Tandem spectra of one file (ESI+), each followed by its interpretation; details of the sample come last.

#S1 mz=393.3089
81.0701; 8 C6H9+
93.0699; 8 C7H9+
95.0856; 11 C7H11+
99.0442; 10 C5H7O2+
99.0805; 21 C6H11O+
105.0700; 20 C8H9+
107.0855; 12 C8H11+
109.0649; 9 C7H9O+
119.0855; 8 C9H11+
121.1012; 8
123.0806; 9
126.0526; 42 C4H9NNaO2+
127.0754; 8 C7H11O2+
131.0856; 10 C10H11+
133.1013; 10
137.0964; 7 C9H13O+
145.1013; 11 C11H13+
147.1169; 7 C11H15+
149.0962; 7 C10H13O+
157.1013; 24 C12H13+
163.1118; 8 C11H15O+
175.1119; 19 C12H15O+
197.1326; 6 C15H17+ loss of C6H25N2NaO3
233.1538; 7
268.2636; 23 C17H34NO+ loss of C4H8NNaO2
290.2457; 39 C17H33NNaO+ loss of C4H9NO2
335.3036; 51 C19H40N2NaO+ loss of C2H2O2
393.3083; 100 C21H42N2NaO3+ precursor
Annotation?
Tentatively Myristamidopropyl betaine, CCCCCCCCCCCCCC(=O)NCCC[N+](C)(C)CC(=O)[O-] or a related isomer (C21H42N2O3, [M+Na]+). Likely class: Carboxylic acids and derivatives. (p = 0.64). It comes off at 579 s.
Structure candidates for C21H42N2O3 [M+Na]+, most likely first: 0.64 Myristamidopropyl betaine, CCCCCCCCCCCCCC(=O)NCCC[N+](C)(C)CC(=O)[O-]; 0.36 none of these

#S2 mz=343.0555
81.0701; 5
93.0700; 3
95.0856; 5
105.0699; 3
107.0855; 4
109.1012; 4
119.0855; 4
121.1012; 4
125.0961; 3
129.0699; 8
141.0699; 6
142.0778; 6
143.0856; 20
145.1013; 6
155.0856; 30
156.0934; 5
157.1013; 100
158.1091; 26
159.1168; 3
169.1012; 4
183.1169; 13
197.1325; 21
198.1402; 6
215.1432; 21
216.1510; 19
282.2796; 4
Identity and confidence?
Candidate ion formulas, none certain: C19H16ClO2S+ (score 0.64, explains 77%). If right, neutral C19H15ClO2S, [M+H]+. If C19H16ClO2S+: fragments: 157.1013 C12H13+, 155.0856 C12H11+, 145.1013 C11H13+, 143.0856 C11H11+, 141.0699 C11H9+, 129.0699 C10H9+, 119.0855 C9H11+, 107.0855 C8H11+, 95.0856 C7H11+, 81.0701 C6H9+. It comes off at 593 s.

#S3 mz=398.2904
81.0701; 16 C6H9+
85.0650; 13 C5H9O+
93.0699; 18 C7H9+
95.0855; 21 C7H11+
99.0440; 11 C5H7O2+
105.0699; 11 C8H9+
107.0855; 22 C8H11+
109.0649; 16 C7H9O+
109.1013; 23 C8H13+
111.0804; 12 C7H11O+
119.0856; 17 C9H11+
121.1011; 17
123.0804; 15
125.0963; 16 C8H13O+
133.1012; 16
135.1169; 15 C10H15+
137.0962; 11 C9H13O+
147.1169; 11 C11H15+
151.1117; 14 C10H15O+
154.1228; 100 C9H16NO+
159.1169; 15 C12H15+
161.1326; 11 C12H17+
167.1067; 13 C10H15O2+
172.1333; 49 C9H18NO2+
186.1491; 27 C10H20NO2+
345.2431; 11 C22H33O3+ loss of 2 H2O + NH3
363.2535; 19 C22H35O4+ loss of H2O + NH3
380.3294; 22
Which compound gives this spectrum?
Best ion formula, uncertain: C22H40NO5+. (p = 0.59). It comes off at 596 s.

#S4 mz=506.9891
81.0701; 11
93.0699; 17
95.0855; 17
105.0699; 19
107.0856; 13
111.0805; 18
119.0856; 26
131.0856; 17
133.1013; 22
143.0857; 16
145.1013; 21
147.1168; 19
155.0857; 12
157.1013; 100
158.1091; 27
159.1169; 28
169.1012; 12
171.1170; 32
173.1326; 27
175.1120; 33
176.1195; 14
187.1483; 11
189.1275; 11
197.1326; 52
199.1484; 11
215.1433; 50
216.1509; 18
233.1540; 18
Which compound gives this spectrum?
Low-mass fragments fit 173.1326 C13H17+, 171.1170 C13H15+, 169.1012 C13H13+, 159.1169 C12H15+, 157.1013 C12H13+, 155.0857 C12H11+, 147.1168 C11H15+, 145.1013 C11H13+, 143.0857 C11H11+, 131.0856 C10H11+, 119.0856 C9H11+, 111.0805 C7H11O+, 107.0856 C8H11+, 105.0699 C8H9+, 95.0855 C7H11+, 93.0699 C7H9+, 81.0701 C6H9+. It comes off at 600 s.

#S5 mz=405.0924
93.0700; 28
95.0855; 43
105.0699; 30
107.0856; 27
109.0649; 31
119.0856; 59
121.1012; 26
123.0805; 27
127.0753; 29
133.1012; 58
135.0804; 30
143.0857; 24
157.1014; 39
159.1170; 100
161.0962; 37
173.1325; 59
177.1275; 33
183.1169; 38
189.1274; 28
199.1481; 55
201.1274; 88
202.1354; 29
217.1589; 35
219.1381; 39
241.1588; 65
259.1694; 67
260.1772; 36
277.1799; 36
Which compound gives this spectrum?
Low-mass fragments fit 173.1325 C13H17+, 159.1170 C12H15+, 157.1014 C12H13+, 143.0857 C11H11+, 135.0804 C9H11O+, 127.0753 C7H11O2+, 119.0856 C9H11+, 109.0649 C7H9O+, 107.0856 C8H11+, 105.0699 C8H9+, 95.0855 C7H11+, 93.0700 C7H9+. It comes off at 601 s.

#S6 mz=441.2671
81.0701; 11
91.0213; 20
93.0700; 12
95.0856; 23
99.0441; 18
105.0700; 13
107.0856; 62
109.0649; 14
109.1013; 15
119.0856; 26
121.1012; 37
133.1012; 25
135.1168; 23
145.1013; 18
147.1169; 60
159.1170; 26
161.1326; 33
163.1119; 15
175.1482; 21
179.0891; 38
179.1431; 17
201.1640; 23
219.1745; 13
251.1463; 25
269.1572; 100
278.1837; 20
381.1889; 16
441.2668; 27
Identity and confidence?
Low-mass fragments fit 163.1119 C11H15O+, 161.1326 C12H17+, 159.1170 C12H15+, 147.1169 C11H15+, 145.1013 C11H13+, 135.1168 C10H15+, 119.0856 C9H11+, 109.1013 C8H13+, 109.0649 C7H9O+, 107.0856 C8H11+, 105.0700 C8H9+, 99.0441 C5H7O2+, 95.0856 C7H11+, 93.0700 C7H9+, 81.0701 C6H9+. It comes off at 602 s.

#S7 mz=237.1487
81.0701; 12 C6H9+ loss of C8H12O3
93.0699; 15 C7H9+ loss of C7H12O3
95.0855; 18 C7H11+ loss of C7H10O3
105.0699; 18 C8H9+ loss of C6H12O3
107.0856; 25 C8H11+ loss of C6H10O3
109.1012; 16 C8H13+ loss of C6H8O3
119.0856; 23 C9H11+ loss of C5H10O3
121.1012; 27
123.0805; 22
127.0754; 11 C7H11O2+ loss of C7H10O
133.1012; 17
135.1169; 13 C10H15+ loss of C4H6O3
145.1013; 26 C11H13+ loss of C3H8O3
147.1169; 19 C11H15+ loss of C3H6O3
149.1326; 11 C11H17+ loss of C3H4O3
153.0911; 29 C9H13O2+ loss of C5H8O
159.1170; 35 C12H15+ loss of C2H6O3
161.1326; 63 C12H17+ loss of C2H4O3
163.1118; 10 C11H15O+ loss of C3H6O2
165.1275; 24 C11H17O+ loss of C3H4O2
173.1326; 26 C13H17+ loss of CH2O2 + H2O
175.1483; 14 C13H19+ loss of CH2O3
179.1431; 11 C12H19O+ loss of C2H2O2
201.1638; 72
209.1536; 15 C13H21O2+ loss of CO
219.1406; 20
219.1744; 100
237.1486; 67 C14H21O3+ precursor
What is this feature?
Ion formula C14H21O3+; adduct and structure open. (p = 1.00). It comes off at 602 s.

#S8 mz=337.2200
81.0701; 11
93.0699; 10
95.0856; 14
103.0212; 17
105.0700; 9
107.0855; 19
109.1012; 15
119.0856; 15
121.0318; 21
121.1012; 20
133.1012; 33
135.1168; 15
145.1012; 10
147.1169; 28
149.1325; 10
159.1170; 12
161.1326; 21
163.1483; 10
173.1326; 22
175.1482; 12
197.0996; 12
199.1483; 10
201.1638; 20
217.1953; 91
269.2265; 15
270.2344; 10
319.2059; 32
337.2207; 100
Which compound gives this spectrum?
Low-mass fragments fit 173.1326 C13H17+, 163.1483 C12H19+, 161.1326 C12H17+, 159.1170 C12H15+, 149.1325 C11H17+, 147.1169 C11H15+, 145.1012 C11H13+, 135.1168 C10H15+, 119.0856 C9H11+, 109.1012 C8H13+, 107.0855 C8H11+, 105.0700 C8H9+, 95.0856 C7H11+, 93.0699 C7H9+, 81.0701 C6H9+. It comes off at 603 s.

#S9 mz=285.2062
81.0701; 100 C6H9+
82.0734; 34
83.0857; 53 C6H11+
93.0700; 36 C7H9+ loss of C9H20O4
95.0856; 77 C7H11+ loss of C9H18O4
96.0890; 26
97.1013; 42 C7H13+ loss of C9H16O4
107.0857; 23 C8H11+ loss of C8H18O4
109.1013; 60 C8H13+ loss of C8H16O4
110.1047; 27
119.0857; 33 C9H11+ loss of C7H18O4
121.1014; 34
123.1168; 43 C9H15+ loss of C7H14O4
124.1203; 30
133.1013; 43
141.1274; 51 C9H17O+ loss of C7H12O3
142.1310; 52
147.1170; 25 C11H15+ loss of C5H14O4
151.1119; 27 C10H15O+ loss of C6H14O3
189.1641; 36 C14H21+ loss of C2H8O4
207.1745; 20 C14H23O+ loss of C2H6O3
232.2144; 67
235.1696; 40 C15H23O2+ loss of CH6O2
250.2249; 60
267.1743; 28
268.1287; 61
268.2355; 38
271.1907; 84 C15H27O4+ loss of CH2
What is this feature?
Ion C16H29O4+, likely [M+H]+ of C16H28O4; structure open. (p = 0.87). It comes off at 620 s.

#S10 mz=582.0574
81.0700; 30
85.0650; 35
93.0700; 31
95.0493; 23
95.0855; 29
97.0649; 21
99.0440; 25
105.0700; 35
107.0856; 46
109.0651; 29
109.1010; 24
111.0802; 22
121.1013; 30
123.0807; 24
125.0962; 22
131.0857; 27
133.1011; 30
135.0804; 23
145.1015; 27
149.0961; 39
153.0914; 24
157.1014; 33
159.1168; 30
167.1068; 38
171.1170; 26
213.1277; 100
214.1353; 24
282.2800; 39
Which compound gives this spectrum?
Candidate ion formulas, none certain: C19H20NO20+ (score 0.76, explains 95%). If C19H20NO20+: fragment formulas: 167.1068 C10H15O2+, 159.1168 C12H15+, 157.1014 C12H13+, 153.0914 C9H13O2+, 149.0961 C10H13O+, 145.1015 C11H13+, 135.0804 C9H11O+, 131.0857 C10H11+, 125.0962 C8H13O+, 111.0802 C7H11O+, 109.1010 C8H13+, 109.0651 C7H9O+, 107.0856 C8H11+, 105.0700 C8H9+, 99.0440 C5H7O2+, 97.0649 C6H9O+, 95.0855 C7H11+, 95.0493 C6H7O+, 93.0700 C7H9+, 85.0650 C5H9O+, 81.0700 C6H9+. It comes off at 631 s.

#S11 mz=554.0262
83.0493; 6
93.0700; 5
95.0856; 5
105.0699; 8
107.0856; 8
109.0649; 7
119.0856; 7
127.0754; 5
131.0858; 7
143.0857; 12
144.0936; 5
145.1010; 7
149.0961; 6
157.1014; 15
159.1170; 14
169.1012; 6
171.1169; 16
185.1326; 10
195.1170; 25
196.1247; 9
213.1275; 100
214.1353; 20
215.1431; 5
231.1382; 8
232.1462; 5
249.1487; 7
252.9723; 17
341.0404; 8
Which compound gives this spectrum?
Low-mass fragments fit 171.1169 C13H15+, 169.1012 C13H13+, 159.1170 C12H15+, 157.1014 C12H13+, 149.0961 C10H13O+, 145.1010 C11H13+, 143.0857 C11H11+, 131.0858 C10H11+, 119.0856 C9H11+, 109.0649 C7H9O+, 107.0856 C8H11+, 105.0699 C8H9+, 95.0856 C7H11+, 93.0700 C7H9+, 83.0493 C5H7O+. It comes off at 634 s.

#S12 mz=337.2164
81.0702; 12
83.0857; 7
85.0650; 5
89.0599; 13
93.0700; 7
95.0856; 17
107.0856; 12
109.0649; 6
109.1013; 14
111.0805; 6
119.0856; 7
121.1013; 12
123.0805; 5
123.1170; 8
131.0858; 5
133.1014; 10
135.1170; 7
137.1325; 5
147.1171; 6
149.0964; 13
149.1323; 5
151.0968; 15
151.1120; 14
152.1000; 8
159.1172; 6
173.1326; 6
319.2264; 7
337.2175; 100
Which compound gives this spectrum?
Low-mass fragments fit 173.1326 C13H17+, 159.1172 C12H15+, 151.1120 C10H15O+, 151.0968 C6H15O4+, 149.1323 C11H17+, 149.0964 C10H13O+, 147.1171 C11H15+, 137.1325 C10H17+, 135.1170 C10H15+, 131.0858 C10H11+, 123.1170 C9H15+, 119.0856 C9H11+, 111.0805 C7H11O+, 109.1013 C8H13+, 109.0649 C7H9O+, 107.0856 C8H11+, 95.0856 C7H11+, 93.0700 C7H9+, 89.0599 C4H9O2+, 85.0650 C5H9O+, 83.0857 C6H11+, 81.0702 C6H9+. Often a marker: 89.0599 (polyethylene glycol unit); isomers are possible. It comes off at 643 s.

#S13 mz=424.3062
81.0702; 4
83.0857; 9 C6H11+
85.1014; 100 C6H13+
87.0443; 10 C4H7O2+
87.0806; 5 C5H11O+
89.0598; 84
95.0857; 4
97.1013; 8 C7H13+
99.1169; 12 C7H15+
103.0754; 6 C5H11O2+
117.0547; 4 C5H9O3+
117.0911; 11 C6H13O2+
131.1068; 4 C7H15O2+
133.0860; 24
141.1639; 13 C10H21+
149.0235; 31 C8H5O3+
151.0966; 11 C6H15O4+
167.0340; 4 C8H7O4+
175.1332; 5 C9H19O3+
185.1902; 13 C12H25O+
191.1281; 4
229.2166; 10 C14H29O2+ loss of C10H13NO3
239.1488; 6
265.1438; 7 C15H21O4+ loss of C9H21NO
273.2427; 20 C16H33O3+ loss of C8H9NO2
291.2533; 6 C16H35O4+ loss of C8H7NO
406.3491; 5
407.3373; 15
Annotation?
Best ion formula, uncertain: C24H42NO5+. (p = 0.79). It comes off at 650 s.

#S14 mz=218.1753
100.0757; 14 C5H10NO+ loss of C6H14O2
118.0864; 9 C5H12NO2+ loss of C6H12O
156.1385; 100 C9H18NO+ loss of C2H6O2
174.1491; 34 C9H20NO2+ loss of C2H4O
183.1015; 4
200.1652; 4 C11H22NO2+ loss of H2O
218.1752; 6 C11H24NO3+ precursor
Identity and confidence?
Ion C11H24NO3+, likely [M+H]+ of C11H23NO3; structure open. (p = 0.77). It comes off at 652 s.

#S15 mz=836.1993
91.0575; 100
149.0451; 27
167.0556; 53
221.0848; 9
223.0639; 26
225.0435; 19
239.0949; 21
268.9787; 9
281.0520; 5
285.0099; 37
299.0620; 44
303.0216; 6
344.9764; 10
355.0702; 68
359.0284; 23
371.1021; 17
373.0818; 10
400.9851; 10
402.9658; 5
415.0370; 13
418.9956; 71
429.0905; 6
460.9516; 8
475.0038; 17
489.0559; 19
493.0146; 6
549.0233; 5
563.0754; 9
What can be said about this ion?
Likely siloxane background ion. (p = 0.95). It comes off at 655 s.

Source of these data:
Source given for the study: environmental samples
Acquired on: Q Exactive
Study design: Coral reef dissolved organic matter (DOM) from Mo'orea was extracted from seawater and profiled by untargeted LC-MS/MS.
Setting: coral reef, Mo'orea
Method: Q Exactive LC-MS/MS, PPL extract
Material: seawater DOM (PPL extract)
Project: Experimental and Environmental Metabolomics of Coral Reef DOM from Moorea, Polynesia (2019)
